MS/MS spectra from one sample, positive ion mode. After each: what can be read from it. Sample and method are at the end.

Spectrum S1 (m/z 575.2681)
picco 70.065 int. 4.8 C4H8N+ / picco 91.054 int. 89.1 C7H7+ benzyl/tropylium / picco 101.071 int. 15.5 C4H9N2O+ / picco 116.071 int. 4.4 C5H10NO2+ / picco 120.081 int. 8.1 C8H10N+ (piece *CNCc1ccccc1) / picco 134.096 int. 62.6 C9H12N+ (piece *CCNCc1ccccc1) / picco 160.043 int. 11.9 C6H10NO2S+ (piece *C1NC(C(=O)O)C(C)(C)S1) / picco 176.070 int. 8.4 C10H10NO2+ / picco 191.118 int. 7.0 C11H15N2O+ / picco 217.064 int. 21.7 / picco 220.043 int. 9.4 C11H10NO2S+ / picco 241.170 int. 49.9 C16H21N2+ (piece *N(CCNCc1ccccc1)Cc1ccccc1) / picco 289.137 int. 5.6 C16H21N2OS+ / picco 309.159 int. 100.0 / picco 310.162 int. 8.1 / picco 416.233 int. 37.9 C26H30N3O2+ (piece *C(NC(=O)Cc1ccccc1)C(=O)N(CCNCc1ccccc1)Cc1ccccc1) / picco 417.235 int. 5.0 / picco 575.265 int. 21.3 precursor
Result: [M+H]+ of C32H38N4O4S, probably CC1(C)SC(C(NC(=O)Cc2ccccc2)C(=O)N(CCNCc2ccccc2)Cc2ccccc2)NC1C(=O)O. Likely class: Carboxylic acids and derivatives. Retention 4.4 min.
Structure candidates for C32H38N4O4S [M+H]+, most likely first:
  CC1(C)SC(C(NC(=O)Cc2ccccc2)C(=O)N(CCNCc2ccccc2)Cc2ccccc2)NC1C(=O)O (0.75)
  other (0.25)

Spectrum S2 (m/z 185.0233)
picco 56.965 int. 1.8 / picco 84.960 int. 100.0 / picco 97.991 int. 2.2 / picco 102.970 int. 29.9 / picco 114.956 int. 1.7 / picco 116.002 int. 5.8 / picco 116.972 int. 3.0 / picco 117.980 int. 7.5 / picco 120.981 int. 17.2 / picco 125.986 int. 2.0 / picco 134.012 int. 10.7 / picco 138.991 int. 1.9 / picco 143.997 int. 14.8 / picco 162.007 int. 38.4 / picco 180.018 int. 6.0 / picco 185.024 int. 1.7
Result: Likely calcium adduct ion: CaC5H9N2O3+. Retention 4.4 min.

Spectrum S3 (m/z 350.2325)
picco 81.070 int. 3.0 / picco 95.086 int. 3.0 / picco 147.117 int. 3.6 / picco 175.112 int. 6.5 C12H15O+ / picco 189.127 int. 3.8 / picco 195.117 int. 13.2 / picco 209.133 int. 2.8 / picco 213.127 int. 4.6 / picco 223.148 int. 2.6 / picco 251.179 int. 42.7 C19H23+ / picco 252.183 int. 5.0 / picco 269.190 int. 100.0 C19H25O+ / picco 270.193 int. 11.4 / picco 279.174 int. 4.2 C20H23O+ / picco 297.185 int. 13.0 C20H25O2+ / picco 315.196 int. 51.1 C20H27O3+ / picco 315.231 int. 4.9 / picco 316.198 int. 6.3
Result: Tentatively CC(C)(O)c1ccc2c(c1)C(O)CC1C(C)(C(=O)O)CCCC21C or a related isomer (C20H28O4, [M+NH4]+). Retention 4.4 min.
Structure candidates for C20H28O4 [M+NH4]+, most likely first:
  CC(C)(O)c1ccc2c(c1)C(O)CC1C(C)(C(=O)O)CCCC21C (0.28)
  CC(CO)c1ccc2c(c1)C(O)CC1C(C)(C(=O)O)CCCC21C (0.12)
  1beta,7beta-Dihydroxydehydroabietic acid, CC(C)c1ccc2c(c1)C(O)CC1C(C)(C(=O)O)CCC(O)C21C (0.05)
  CC(C)(O)c1ccc2c(c1)CCC1C(C)(C(=O)O)CCC(O)C21C (0.03)
  CC(O)(CO)c1ccc2c(c1)CCC1C(C)(C(=O)O)CCCC21C (0.03)
  other (0.49)

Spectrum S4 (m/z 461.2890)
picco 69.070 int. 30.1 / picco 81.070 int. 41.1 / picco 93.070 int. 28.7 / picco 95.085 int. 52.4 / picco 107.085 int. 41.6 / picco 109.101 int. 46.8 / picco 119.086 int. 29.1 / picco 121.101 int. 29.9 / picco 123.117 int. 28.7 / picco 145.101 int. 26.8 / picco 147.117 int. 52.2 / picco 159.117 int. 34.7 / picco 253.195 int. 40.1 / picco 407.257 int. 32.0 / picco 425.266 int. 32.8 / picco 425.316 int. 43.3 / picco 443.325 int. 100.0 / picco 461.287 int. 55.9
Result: Losses from the precursor: 3 H2O to 407.257. Small ions: 159.117 C12H15+, 147.117 C11H15+, 145.101 C11H13+, 123.117 C9H15+, 121.101 C9H13+, 119.086 C9H11+, 109.101 C8H13+, 107.085 C8H11+, 95.085 C7H11+, 93.070 C7H9+, 81.070 C6H9+, 69.070 C5H9+. Retention 4.4 min.

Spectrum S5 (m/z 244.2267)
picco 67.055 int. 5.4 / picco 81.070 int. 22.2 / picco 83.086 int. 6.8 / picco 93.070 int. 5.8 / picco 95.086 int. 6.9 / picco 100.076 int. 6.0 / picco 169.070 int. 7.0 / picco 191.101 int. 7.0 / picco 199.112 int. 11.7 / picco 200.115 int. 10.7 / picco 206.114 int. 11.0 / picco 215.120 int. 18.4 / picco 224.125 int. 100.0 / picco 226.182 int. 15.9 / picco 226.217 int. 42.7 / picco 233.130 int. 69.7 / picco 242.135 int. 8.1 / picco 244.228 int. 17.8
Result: Likely formula C14H29NO2 ([M+H]+, ion C14H30NO2+). Much of the strong signal is not assigned to this ion. Retention 4.4 min.

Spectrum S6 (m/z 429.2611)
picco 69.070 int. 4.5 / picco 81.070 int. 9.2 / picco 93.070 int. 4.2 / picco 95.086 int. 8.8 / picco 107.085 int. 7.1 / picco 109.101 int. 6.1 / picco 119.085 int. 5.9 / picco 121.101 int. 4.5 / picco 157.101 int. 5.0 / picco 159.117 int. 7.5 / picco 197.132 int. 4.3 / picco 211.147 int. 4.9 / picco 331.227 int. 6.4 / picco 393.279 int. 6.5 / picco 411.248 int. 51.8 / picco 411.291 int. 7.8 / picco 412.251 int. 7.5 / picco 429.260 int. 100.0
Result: Likely formula C24H38O5 ([M+Na]+, ion C24H38NaO5+). Retention 4.4 min.

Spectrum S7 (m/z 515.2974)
picco 68.905 int. 1.9 / picco 69.012 int. 1.7 / picco 75.975 int. 1.7 / picco 79.933 int. 1.9 / picco 83.086 int. 2.6 C6H11+ / picco 95.050 int. 2.0 C6H7O+ / picco 95.085 int. 4.0 C7H11+ / picco 107.085 int. 2.7 C8H11+ / picco 121.101 int. 3.7 C9H13+ / picco 137.059 int. 11.0 C8H9O2+ / picco 145.102 int. 2.3 C11H13+ / picco 149.096 int. 2.2 C10H13O+ / picco 290.248 int. 2.2 / picco 293.178 int. 2.3 / picco 469.247 int. 2.8 / picco 497.287 int. 26.2 C28H42NaO6+ / picco 515.300 int. 100.0 precursor
Result: Ion formula probably C28H44NaO7+. Retention 4.4 min.

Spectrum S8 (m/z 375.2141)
picco 67.055 int. 1.3 / picco 81.070 int. 1.9 / picco 89.898 int. 1.0 / picco 93.069 int. 1.2 / picco 95.085 int. 2.1 / picco 97.101 int. 1.0 / picco 107.086 int. 4.5 C8H11+ / picco 147.117 int. 1.3 / picco 159.117 int. 1.8 / picco 161.132 int. 1.2 / picco 285.051 int. 1.2 / picco 297.184 int. 1.7 / picco 356.267 int. 7.7 / picco 357.204 int. 59.5 C20H30NaO4+ / picco 358.207 int. 6.2 / picco 375.215 int. 100.0 precursor
Result: Tentatively Prostaglandin E2, CCCCCC(O)C=CC1C(O)CC(=O)C1CC=CCCCC(=O)O or a related isomer (C20H32O5, [M+Na]+). Retention 4.4 min.
Structure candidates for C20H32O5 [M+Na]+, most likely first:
  Prostaglandin E2, CCCCCC(O)C=CC1C(O)CC(=O)C1CC=CCCCC(=O)O (0.37)
  PGI2, CCCCCC(O)C=CC1C(O)CC2OC(=CCCCC(=O)O)CC21 (0.27)
  Prostaglandin H2, CCCCCC(O)C=CC1C2CC(OO2)C1CC=CCCCC(=O)O (0.08)
  other (0.28)

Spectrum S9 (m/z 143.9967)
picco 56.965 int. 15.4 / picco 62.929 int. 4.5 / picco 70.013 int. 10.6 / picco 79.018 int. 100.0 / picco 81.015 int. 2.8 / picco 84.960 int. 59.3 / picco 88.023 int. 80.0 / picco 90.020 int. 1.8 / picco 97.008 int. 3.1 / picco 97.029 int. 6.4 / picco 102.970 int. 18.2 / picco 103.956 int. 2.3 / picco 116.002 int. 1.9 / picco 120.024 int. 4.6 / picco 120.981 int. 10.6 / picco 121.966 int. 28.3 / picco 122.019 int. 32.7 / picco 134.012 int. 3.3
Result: Small ions: 97.029 C5H5O2+, 79.018 C5H3O+. Retention 4.5 min.

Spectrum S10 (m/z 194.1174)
picco 58.066 int. 20.3 C3H8N+ / picco 79.054 int. 0.8 / picco 88.115 int. 0.8 / picco 105.070 int. 0.8 / picco 107.049 int. 1.6 / picco 111.969 int. 1.0 / picco 115.125 int. 0.7 / picco 119.085 int. 0.9 / picco 127.170 int. 0.7 / picco 130.017 int. 0.9 / picco 133.065 int. 1.2 / picco 135.044 int. 53.5 C8H7O2+ / picco 136.047 int. 1.5 / picco 147.117 int. 1.1 / picco 149.060 int. 1.1 / picco 161.060 int. 1.0 / picco 170.973 int. 0.9 / picco 194.118 int. 100.0 precursor
Result: [M]+ of C11H16NO2; best candidate, uncertain: (4-carboxyphenyl)methyl-trimethylazanium, C[N+](C)(C)Cc1ccc(C(=O)O)cc1. Retention 4.5 min.
Structure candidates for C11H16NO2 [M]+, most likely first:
  (4-carboxyphenyl)methyl-trimethylazanium, C[N+](C)(C)Cc1ccc(C(=O)O)cc1 (0.57)
  (3-carboxyphenyl)methyl-trimethylazanium, C[N+](C)(C)Cc1cccc(C(=O)O)c1 (0.06)
  other (0.37)

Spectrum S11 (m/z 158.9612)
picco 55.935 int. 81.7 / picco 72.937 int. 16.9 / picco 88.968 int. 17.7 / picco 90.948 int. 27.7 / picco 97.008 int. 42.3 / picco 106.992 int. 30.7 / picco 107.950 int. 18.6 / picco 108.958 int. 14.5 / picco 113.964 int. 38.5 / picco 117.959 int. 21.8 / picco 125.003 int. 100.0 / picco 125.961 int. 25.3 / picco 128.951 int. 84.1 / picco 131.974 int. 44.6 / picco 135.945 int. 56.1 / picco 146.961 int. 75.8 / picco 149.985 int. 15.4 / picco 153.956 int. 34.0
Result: Reads as inorganic or metal-containing ion. Retention 4.5 min.

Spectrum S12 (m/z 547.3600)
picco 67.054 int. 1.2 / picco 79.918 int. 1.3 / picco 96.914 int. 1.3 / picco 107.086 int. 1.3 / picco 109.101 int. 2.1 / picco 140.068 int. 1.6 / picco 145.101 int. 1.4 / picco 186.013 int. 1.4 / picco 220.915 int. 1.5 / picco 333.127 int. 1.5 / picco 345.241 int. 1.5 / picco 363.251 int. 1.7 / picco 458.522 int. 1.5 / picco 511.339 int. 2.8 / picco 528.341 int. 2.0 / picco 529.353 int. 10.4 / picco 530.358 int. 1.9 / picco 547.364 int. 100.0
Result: The ion is C30H52NaO7+. Retention 4.5 min.

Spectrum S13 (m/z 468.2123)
picco 81.070 int. 7.9 C6H9+ / picco 95.086 int. 11.6 C7H11+ / picco 105.070 int. 8.0 C8H9+ / picco 107.086 int. 7.9 C8H11+ / picco 133.101 int. 8.6 C10H13+ / picco 140.069 int. 6.5 / picco 145.101 int. 8.5 C11H13+ / picco 149.096 int. 6.6 C10H13O+ / picco 159.116 int. 10.3 C12H15+ / picco 183.117 int. 8.1 C14H15+ / picco 271.107 int. 19.8 C15H15N2O3+ / picco 287.137 int. 16.9 C13H21NO6+• / picco 331.132 int. 7.1 / picco 343.129 int. 12.1 C18H19N2O5+ / picco 397.312 int. 8.7 / picco 408.191 int. 58.1 C23H26N3O4+ / picco 415.323 int. 8.3 / picco 468.212 int. 100.0 precursor
Result: Ion formula probably C25H30N3O6+. Retention 4.5 min.

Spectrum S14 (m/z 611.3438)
picco 83.086 int. 2.3 / picco 108.081 int. 14.7 C7H10N+ / picco 126.091 int. 5.6 C7H12NO+ / picco 150.091 int. 38.2 C9H12NO+ / picco 151.095 int. 1.5 / picco 166.087 int. 1.2 / picco 168.102 int. 100.0 C9H14NO2+ / picco 169.105 int. 4.0 / picco 180.102 int. 5.8 C10H14NO2+ / picco 194.081 int. 4.5 C10H12NO3+ / picco 233.165 int. 3.7 / picco 275.175 int. 19.3 C16H23N2O2+ / picco 276.178 int. 1.4 / picco 293.186 int. 57.0 C16H25N2O3+ / picco 294.189 int. 4.4 / picco 303.169 int. 1.1 / picco 319.167 int. 1.7 / picco 611.350 int. 2.0 precursor
Result: Ion formula probably C33H47N4O7+. Likely class: Tetrapyrroles and derivatives. Retention 4.5 min.

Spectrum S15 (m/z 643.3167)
picco 83.086 int. 17.3 C6H11+ / picco 126.092 int. 19.0 C7H12NO+ / picco 150.091 int. 48.0 C9H12NO+ / picco 164.053 int. 6.3 C9H10NS+ / picco 166.069 int. 9.1 C9H12NS+ / picco 168.048 int. 9.9 C8H10NOS+ / picco 180.102 int. 38.3 C10H14NO2+ / picco 210.059 int. 14.0 C10H12NO2S+ / picco 212.075 int. 6.1 / picco 275.175 int. 64.8 C16H23N2O2+ / picco 303.170 int. 45.5 C17H23N2O3+ / picco 335.142 int. 21.3 / picco 375.138 int. 61.8 C19H23N2O4S+ / picco 376.134 int. 5.9 / picco 440.199 int. 16.4 C24H30N3O3S+ / picco 500.222 int. 100.0 C26H34N3O5S+ / picco 501.225 int. 9.7 / picco 643.320 int. 16.3 precursor
Result: Likely formula C33H46N4O7S ([M+H]+, ion C33H47N4O7S+). Retention 4.5 min.

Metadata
Organism: Rattus norvegicus
MS platform: maXis
Method: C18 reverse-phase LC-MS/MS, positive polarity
Material: feces
Data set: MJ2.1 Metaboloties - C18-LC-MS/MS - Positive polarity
